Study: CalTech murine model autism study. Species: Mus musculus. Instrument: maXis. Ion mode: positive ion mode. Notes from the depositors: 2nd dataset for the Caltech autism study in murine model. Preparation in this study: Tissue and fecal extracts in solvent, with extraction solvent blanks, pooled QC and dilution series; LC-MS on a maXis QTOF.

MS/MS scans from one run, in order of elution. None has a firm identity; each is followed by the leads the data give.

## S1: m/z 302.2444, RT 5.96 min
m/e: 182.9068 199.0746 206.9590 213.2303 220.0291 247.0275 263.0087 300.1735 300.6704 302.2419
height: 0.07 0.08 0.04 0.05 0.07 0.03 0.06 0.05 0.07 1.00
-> Ion formula probably C18H33NNaO+. Another ion of the same compound would help confirm this.

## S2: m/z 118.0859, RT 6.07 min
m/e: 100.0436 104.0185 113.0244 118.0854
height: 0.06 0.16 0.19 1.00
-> The ion is C5H12NO2+.

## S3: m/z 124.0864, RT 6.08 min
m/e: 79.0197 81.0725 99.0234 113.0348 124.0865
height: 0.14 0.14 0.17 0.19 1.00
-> Ion formula probably C6H10N3+. This scan alone may not settle the call.

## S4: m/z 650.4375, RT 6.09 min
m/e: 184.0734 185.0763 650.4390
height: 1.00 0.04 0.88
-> Tentatively the lipid PC 25:1;O (C33H64NO9P, [M+H]+). This scan alone may not settle the call. Confidence 0.69.

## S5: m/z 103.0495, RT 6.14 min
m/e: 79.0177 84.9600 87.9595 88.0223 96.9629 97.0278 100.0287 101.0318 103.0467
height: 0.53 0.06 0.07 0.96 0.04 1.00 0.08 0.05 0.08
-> Ion formula probably C3H7N2O2+. This scan alone may not settle the call. Much of the strong signal is not assigned to this ion.

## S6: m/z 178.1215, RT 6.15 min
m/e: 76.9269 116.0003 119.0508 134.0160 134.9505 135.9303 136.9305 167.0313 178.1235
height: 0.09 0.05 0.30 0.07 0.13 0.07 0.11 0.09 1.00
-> The ion is C11H16NO+. This scan alone may not settle the call.

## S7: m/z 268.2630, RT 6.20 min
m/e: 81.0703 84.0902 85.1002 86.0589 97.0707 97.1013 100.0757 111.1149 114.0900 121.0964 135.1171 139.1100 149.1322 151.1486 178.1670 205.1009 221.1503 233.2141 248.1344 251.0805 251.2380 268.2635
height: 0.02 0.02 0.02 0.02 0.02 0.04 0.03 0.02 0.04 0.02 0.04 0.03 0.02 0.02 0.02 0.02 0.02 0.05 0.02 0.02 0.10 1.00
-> Ion formula probably C17H34NO+.

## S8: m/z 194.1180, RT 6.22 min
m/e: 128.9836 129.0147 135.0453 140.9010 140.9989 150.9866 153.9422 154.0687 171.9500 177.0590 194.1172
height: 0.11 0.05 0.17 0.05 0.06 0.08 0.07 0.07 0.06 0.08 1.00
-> Neutral losses: C3H9N to 135.0453. Ion formula probably C11H16NO2+.

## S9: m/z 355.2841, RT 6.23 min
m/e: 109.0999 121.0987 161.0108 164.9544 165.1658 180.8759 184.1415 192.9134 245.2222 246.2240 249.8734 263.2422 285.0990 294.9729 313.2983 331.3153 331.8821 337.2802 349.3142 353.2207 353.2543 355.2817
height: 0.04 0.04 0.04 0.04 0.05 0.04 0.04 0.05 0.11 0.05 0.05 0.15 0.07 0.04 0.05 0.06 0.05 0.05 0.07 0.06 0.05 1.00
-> Ion formula probably C21H39O4+.

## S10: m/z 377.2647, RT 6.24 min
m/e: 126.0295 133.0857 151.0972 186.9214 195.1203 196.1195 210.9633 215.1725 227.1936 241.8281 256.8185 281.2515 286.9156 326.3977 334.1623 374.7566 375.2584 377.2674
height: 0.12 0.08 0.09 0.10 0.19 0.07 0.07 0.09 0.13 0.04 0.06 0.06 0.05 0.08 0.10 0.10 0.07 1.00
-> The ion is C21H38NaO4+. Another ion of the same compound would help confirm this.

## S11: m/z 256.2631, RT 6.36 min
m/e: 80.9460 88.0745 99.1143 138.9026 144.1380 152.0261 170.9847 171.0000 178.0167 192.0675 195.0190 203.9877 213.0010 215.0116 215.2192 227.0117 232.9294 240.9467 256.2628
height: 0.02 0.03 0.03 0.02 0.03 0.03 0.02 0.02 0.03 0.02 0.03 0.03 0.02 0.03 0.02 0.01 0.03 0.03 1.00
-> Ion formula probably C16H34NO+. This scan alone may not settle the call.

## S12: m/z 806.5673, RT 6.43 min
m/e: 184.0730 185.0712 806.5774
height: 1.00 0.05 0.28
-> Probably PC 38:6, C46H80NO8P, as [M+H]+. Confidence 0.74.

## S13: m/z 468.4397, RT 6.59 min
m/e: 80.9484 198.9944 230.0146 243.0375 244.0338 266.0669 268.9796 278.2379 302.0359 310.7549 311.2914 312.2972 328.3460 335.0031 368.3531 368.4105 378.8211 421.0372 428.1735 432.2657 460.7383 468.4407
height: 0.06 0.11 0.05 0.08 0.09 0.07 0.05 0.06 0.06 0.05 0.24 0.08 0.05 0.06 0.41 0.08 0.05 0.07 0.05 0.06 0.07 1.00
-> Ion formula probably C29H58NO3+.

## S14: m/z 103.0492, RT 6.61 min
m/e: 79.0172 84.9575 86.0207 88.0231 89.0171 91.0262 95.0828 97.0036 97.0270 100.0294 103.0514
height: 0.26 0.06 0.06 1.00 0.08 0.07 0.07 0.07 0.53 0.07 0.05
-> Ion formula probably C3H7N2O2+. This scan alone may not settle the call. Much of the strong signal is not assigned to this ion.

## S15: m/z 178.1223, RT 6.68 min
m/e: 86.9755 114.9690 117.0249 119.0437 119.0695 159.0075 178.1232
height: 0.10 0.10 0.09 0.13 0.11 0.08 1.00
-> Ion formula probably C11H16NO+. This scan alone may not settle the call.

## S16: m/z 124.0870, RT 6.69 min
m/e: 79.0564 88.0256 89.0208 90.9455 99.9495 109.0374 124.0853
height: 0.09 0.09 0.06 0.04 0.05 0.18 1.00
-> The ion is C6H10N3+. This scan alone may not settle the call.

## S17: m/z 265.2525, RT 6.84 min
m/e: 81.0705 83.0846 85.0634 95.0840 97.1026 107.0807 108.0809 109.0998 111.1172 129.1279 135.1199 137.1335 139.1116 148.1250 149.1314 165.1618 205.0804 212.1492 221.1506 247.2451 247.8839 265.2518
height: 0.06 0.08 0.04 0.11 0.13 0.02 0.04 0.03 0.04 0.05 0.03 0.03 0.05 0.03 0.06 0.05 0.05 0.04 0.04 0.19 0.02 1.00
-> The ion is C18H33O+.

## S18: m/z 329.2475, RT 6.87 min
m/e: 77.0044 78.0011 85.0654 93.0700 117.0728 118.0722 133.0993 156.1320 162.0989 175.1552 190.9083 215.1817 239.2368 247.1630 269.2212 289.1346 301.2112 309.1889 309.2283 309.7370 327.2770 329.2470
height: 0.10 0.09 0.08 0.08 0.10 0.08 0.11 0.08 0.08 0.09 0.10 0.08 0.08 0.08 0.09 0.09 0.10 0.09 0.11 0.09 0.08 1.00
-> The ion is C22H33O2+. This scan alone may not settle the call.

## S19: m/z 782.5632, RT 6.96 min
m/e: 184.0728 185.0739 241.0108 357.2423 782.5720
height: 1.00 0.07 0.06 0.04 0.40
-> Tentatively the lipid PC 36:4 (C44H80NO8P, [M+H]+). Confidence 0.58.

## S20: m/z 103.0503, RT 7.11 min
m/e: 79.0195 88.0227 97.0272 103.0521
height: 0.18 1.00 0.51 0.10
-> Ion formula probably C3H7N2O2+. Much of the strong signal is not assigned to this ion.

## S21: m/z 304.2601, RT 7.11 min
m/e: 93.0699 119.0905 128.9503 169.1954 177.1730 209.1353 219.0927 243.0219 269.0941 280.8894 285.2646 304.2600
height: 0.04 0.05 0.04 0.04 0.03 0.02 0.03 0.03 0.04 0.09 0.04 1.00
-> The ion is C18H35NNaO+. Another ion of the same compound would help confirm this.

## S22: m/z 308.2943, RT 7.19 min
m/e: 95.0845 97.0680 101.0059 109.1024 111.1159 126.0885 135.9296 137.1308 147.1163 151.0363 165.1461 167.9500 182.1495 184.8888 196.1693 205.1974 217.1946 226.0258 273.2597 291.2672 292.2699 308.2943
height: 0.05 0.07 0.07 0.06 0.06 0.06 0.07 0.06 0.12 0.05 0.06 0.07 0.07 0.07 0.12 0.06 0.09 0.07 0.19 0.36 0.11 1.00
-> Neutral losses: NH3 to 291.2672. Ion formula probably C20H38NO+.
